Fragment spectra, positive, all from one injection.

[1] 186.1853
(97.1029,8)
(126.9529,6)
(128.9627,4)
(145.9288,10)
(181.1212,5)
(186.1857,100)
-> Best ion formula, uncertain: C11H24NO+. Retention 5.4 min.

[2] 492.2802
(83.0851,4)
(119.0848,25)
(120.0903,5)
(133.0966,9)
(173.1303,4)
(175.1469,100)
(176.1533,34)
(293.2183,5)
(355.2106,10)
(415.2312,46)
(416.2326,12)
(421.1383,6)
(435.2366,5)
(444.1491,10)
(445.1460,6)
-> Likely formula C23H38O10 ([M+NH4]+, ion C23H42NO10+). Retention 5.4 min.
Annotated peaks: 415.2312 C21H35O8+; 355.2106 C19H31O6+; 175.1469 C13H19+; 119.0848 C9H11+; 83.0851 C6H11+
Ranked candidates for C23H38O10 [M+NH4]+: (4,6,7,9-tetraacetyloxy-5-propyldecan-2-yl) acetate, CCCC(C(CC(C)OC(C)=O)OC(C)=O)C(OC(C)=O)C(CC(C)OC(C)=O)OC(C)=O (0.09); CCCC(CC(CC(CC(CC(C)OC(C)=O)OC(C)=O)OC(C)=O)OC(C)=O)OC(C)=O (in silico) (0.05); other (0.86)

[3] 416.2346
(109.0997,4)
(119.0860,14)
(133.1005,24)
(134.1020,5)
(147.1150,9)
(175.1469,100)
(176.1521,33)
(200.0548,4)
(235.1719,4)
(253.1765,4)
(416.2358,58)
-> Likely formula C23H33N3O2S ([M+H]+, ion C23H34N3O2S+). Retention 5.4 min.
Annotated peaks: 416.2358 C23H34N3O2S+ precursor; 235.1719 C12H27O2S+; 175.1469 C13H19+; 133.1005 C10H13+; 119.0860 C9H11+
Ranked candidates for C23H33N3O2S [M+H]+: Cc1cc(C(C)(C)C)cc(C)c1CN1CCN(c2ccc(S(N)(=O)=O)cc2)CC1 (0.53); other (0.47)

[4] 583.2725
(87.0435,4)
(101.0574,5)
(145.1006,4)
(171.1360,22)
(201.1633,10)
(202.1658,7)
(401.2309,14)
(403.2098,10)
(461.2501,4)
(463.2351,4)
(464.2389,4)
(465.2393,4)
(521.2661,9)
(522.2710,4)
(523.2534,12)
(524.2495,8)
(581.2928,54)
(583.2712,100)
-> Best ion formula, uncertain: C27H44NaO12+. A better scan would help confirm this. Retention 5.5 min.

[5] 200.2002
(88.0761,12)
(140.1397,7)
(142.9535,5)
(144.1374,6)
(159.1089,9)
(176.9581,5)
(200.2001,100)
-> Likely formula C12H25NO ([M+H]+, ion C12H26NO+). Retention 5.5 min.

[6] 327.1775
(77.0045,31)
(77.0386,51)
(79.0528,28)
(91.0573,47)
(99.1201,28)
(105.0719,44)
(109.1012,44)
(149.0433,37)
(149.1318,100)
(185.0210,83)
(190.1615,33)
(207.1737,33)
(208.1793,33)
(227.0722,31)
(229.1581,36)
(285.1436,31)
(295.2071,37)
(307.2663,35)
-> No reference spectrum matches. No confident formula. By mass alone: 149.1318 C11H17+, 109.1012 C8H13+, 77.0386 C6H5+. Retention 5.5 min.

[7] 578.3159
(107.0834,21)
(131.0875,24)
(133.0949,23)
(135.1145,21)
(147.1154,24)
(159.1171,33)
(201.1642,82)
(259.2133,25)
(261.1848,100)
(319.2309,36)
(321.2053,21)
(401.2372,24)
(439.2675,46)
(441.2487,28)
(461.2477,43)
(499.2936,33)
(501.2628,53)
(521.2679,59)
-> Best ion formula, uncertain: C27H48NO12+. A better scan would help confirm this. Retention 5.5 min.
Annotated peaks: 441.2487 C23H37O8+; 439.2675 C24H39O7+; 401.2372 C17H37O10+; 321.2053 C19H29O4+; 261.1848 C17H25O2+; 201.1642 C15H21+; 159.1171 C12H15+

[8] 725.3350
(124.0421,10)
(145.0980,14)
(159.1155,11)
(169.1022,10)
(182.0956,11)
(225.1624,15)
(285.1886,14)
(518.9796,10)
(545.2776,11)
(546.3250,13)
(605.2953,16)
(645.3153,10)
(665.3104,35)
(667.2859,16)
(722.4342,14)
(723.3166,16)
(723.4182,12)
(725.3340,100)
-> Best ion formula, uncertain: C34H54NaO15+. Retention 5.5 min.

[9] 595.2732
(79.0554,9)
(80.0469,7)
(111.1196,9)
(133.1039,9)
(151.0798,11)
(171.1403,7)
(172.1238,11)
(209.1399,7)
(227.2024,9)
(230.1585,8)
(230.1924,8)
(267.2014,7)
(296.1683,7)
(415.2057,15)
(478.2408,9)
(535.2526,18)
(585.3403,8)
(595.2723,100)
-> Best ion formula, uncertain: C28H44NaO12+. A better scan would help confirm this. Retention 5.5 min.

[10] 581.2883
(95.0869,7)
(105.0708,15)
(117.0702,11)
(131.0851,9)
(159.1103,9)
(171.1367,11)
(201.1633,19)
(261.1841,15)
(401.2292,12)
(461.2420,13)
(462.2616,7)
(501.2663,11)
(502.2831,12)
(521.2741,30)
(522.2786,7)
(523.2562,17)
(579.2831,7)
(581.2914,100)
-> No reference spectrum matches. No confident formula. By mass alone: 131.0851 C10H11+, 117.0702 C9H9+. Retention 5.5 min.

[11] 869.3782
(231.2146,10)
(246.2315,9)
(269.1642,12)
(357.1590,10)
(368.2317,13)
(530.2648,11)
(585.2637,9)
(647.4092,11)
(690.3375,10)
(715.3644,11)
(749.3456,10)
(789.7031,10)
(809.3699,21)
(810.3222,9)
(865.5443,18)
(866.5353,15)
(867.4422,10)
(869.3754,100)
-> Best ion formula, uncertain: C40H62NaO19+. A better scan would help confirm this. Retention 5.5 min.

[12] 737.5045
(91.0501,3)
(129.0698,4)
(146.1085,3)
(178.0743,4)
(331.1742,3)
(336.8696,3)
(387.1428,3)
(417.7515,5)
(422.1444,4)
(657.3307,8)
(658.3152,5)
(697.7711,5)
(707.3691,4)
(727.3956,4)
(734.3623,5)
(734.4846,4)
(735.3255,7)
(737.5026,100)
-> Best ion formula, uncertain: C36H74NaO13+. This ion alone may not settle the call. Retention 5.5 min.

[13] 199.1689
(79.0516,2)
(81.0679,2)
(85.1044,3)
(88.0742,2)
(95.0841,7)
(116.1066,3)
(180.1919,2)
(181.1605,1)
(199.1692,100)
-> The ion is C12H23O2+. A better scan would help confirm this. Retention 5.6 min.

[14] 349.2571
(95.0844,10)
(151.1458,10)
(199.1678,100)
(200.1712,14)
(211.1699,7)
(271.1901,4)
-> [M+H]+ of C18H36O6, probably 2-[2-[2-(2-hydroxyethoxy)ethoxy]ethoxy]ethyl decanoate, CCCCCCCCCC(=O)OCCOCCOCCOCCO. Retention 5.6 min.
Annotated peaks: 271.1901 C15H27O4+; 199.1678 C12H23O2+ from *CCOC(=O)CCCCCCCCC; 95.0844 C7H11+
Ranked candidates for C18H36O6 [M+H]+: 2-[2-[2-(2-hydroxyethoxy)ethoxy]ethoxy]ethyl decanoate, CCCCCCCCCC(=O)OCCOCCOCCOCCO (0.71); other (0.29)

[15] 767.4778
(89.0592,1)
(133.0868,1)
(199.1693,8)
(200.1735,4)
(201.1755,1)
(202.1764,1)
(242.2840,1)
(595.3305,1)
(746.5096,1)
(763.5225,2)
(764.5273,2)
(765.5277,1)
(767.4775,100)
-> [M+Na]+ of C36H72O15; best candidate, uncertain: CCCCCCCCCC(=O)OCCOCCOCCOCCOCCOCCOCCOCCOCCOCCOCCOCCOCCO. Retention 5.6 min.
Annotated peaks: 767.4775 C36H72NaO15+ precursor; 595.3305 C26H52NaO13+; 199.1693 C12H23O2+; 89.0592 C4H9O2+
Ranked candidates for C36H72O15 [M+Na]+: CCCCCCCCCC(=O)OCCOCCOCCOCCOCCOCCOCCOCCOCCOCCOCCOCCOCCO (0.63); other (0.37)

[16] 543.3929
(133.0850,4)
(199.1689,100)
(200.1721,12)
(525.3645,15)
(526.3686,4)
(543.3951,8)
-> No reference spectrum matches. Ranked ion formulas (unconfirmed): C28H55N4O4S+ 0.11. Retention 5.6 min.

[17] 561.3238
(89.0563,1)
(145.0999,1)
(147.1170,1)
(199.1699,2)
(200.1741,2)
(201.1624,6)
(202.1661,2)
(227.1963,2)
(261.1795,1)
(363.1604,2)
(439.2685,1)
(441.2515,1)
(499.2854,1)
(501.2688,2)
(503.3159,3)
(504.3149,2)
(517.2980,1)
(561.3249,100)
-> [M+Na]+ of C26H50O11, probably CCCCCCCCCC(=O)OCCOCCOCCOCCOCCOCCOCCOCC(=O)O. Retention 5.6 min.
Annotated peaks: 561.3249 C26H50NaO11+ precursor; 503.3159 C24H48NaO9+; 501.2688 C23H42NaO10+; 499.2854 C24H44NaO9+; 363.1604 C14H28NaO9+; 201.1624 C15H21+; 199.1699 C12H23O2+ from *CCOC(=O)CCCCCCCCC; 147.1170 C11H15+; 145.0999 C11H13+
Ranked candidates for C26H50O11 [M+Na]+: CCCCCCCCCC(=O)OCCOCCOCCOCCOCCOCCOCCOCC(=O)O (0.70); other (0.30)

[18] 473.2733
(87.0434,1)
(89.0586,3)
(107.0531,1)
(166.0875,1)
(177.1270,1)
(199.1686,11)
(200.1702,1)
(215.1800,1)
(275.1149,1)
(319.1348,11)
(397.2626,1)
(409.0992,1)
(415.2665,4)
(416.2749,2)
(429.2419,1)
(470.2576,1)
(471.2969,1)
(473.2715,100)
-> [M+Na]+ of C22H42O9; best candidate, uncertain: CCCCCCCCCC(=O)OCCOCCOCCOCCOCCOCC(=O)O. A better scan would help confirm this. Retention 5.6 min.
Annotated peaks: 473.2715 C22H42NaO9+ precursor; 319.1348 C12H24NaO8+; 215.1800 C16H23+; 199.1686 C12H23O2+; 177.1270 C12H17O+; 89.0586 C4H9O2+; 87.0434 C4H7O2+
Ranked candidates for C22H42O9 [M+Na]+: CCCCCCCCCC(=O)OCCOCCOCCOCCOCCOCC(=O)O (0.60); other (0.40)

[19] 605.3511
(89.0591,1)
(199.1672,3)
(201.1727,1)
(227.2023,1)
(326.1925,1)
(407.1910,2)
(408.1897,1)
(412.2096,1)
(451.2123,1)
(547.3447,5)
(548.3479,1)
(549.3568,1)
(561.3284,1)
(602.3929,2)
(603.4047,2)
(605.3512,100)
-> [M+Na]+ of C28H54O12, probably CCCCCCCCCC(=O)OCCOCCOCCOCCOCCOCCOCCOCCOCC(=O)O. Retention 5.6 min.

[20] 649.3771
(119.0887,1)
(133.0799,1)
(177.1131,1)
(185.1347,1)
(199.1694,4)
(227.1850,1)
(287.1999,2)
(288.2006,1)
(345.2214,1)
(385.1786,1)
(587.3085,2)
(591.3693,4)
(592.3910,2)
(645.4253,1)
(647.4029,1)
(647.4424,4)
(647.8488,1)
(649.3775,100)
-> Best ion formula, uncertain: C30H58NaO13+. A better scan would help confirm this. Retention 5.7 min.

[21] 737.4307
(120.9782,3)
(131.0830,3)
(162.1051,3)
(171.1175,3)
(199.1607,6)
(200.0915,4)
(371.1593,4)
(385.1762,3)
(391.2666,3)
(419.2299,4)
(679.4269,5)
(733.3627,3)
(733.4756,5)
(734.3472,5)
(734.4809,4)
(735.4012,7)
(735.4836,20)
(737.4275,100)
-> The ion is C34H66NaO15+. This ion alone may not settle the call. Retention 5.7 min.

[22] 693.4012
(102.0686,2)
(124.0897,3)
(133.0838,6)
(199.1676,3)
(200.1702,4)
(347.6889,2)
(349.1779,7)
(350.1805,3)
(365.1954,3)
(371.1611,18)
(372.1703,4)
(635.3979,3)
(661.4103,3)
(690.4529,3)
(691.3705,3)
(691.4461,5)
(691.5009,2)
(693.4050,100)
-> Best ion formula, uncertain: C32H62NaO14+. This ion alone may not settle the call. Retention 5.7 min.

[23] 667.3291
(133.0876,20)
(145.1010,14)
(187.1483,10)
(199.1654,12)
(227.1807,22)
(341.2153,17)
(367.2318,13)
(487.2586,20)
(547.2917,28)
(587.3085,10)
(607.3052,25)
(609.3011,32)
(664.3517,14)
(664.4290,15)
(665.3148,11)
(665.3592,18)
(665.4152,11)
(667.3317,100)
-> Best ion formula, uncertain: C32H52NaO13+. A better scan would help confirm this. Retention 5.7 min.

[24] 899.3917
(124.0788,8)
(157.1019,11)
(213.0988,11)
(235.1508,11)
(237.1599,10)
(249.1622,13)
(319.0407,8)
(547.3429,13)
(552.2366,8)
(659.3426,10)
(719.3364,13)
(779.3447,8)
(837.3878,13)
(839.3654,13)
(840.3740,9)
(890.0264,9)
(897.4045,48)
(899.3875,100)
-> Best ion formula, uncertain: C41H64NaO20+. A better scan would help confirm this. Retention 5.7 min.
Annotated peaks: 899.3875 C41H64NaO20+ precursor; 839.3654 C39H60NaO18+; 837.3878 C40H62NaO17+; 547.3429 C26H52NaO10+; 319.0407 C13H12NaO8+; 157.1019 C12H13+

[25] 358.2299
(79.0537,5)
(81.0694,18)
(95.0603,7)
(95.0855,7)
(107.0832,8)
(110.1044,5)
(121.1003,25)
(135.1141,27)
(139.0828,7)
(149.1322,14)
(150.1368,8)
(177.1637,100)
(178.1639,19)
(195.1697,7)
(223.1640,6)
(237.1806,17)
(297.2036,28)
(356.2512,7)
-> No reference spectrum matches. No confident formula. By mass alone: 149.1322 C11H17+, 121.1003 C9H13+, 95.0855 C7H11+, 95.0603 C5H7N2+, 81.0694 C6H9+, 79.0537 C6H7+. Retention 5.7 min.

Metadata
Organism: Homo sapiens
Acquired on: maXis
Study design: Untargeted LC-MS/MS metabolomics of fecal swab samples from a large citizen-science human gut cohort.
Clinical group: healthy
Extract: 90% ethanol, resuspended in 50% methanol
Material: feces
Project: AmericanGut3K dataset
MassIVE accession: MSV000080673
